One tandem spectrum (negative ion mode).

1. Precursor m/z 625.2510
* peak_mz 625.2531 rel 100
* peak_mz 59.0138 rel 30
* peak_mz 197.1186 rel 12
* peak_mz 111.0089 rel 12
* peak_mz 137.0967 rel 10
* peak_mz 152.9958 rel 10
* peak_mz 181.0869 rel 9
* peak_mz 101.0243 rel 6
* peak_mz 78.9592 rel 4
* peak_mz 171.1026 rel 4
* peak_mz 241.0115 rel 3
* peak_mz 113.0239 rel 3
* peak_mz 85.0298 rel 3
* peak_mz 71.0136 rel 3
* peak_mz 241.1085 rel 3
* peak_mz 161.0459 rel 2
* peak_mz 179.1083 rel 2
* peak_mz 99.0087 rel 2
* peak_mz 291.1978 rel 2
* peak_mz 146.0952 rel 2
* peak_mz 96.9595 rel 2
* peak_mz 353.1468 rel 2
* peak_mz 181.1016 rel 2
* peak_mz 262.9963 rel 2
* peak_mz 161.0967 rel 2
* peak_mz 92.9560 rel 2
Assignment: Best ion formula, uncertain: C30H41O14-. CE 27.5.
Annotated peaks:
59.0138 C2H3O2-
71.0136 C3H3O2-
85.0298 C4H5O2-
99.0087 C4H3O3-
101.0243 C4H5O3-
111.0089 C5H3O3-
113.0239 C5H5O3-
137.0967 C9H13O-
161.0459 C6H9O5-
161.0967 C11H13O-
171.1026 C9H15O3-
179.1083 C11H15O2-
181.0869 C10H13O3-
181.1016 C14H13-
197.1186 C11H17O3-
241.1085 C12H17O5-
291.1978 C18H27O3-
353.1468 C14H25O10-
625.2531 precursor

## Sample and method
Organism listed for the study: Coptis chinensis
MS platform: Q Exactive
Dataset: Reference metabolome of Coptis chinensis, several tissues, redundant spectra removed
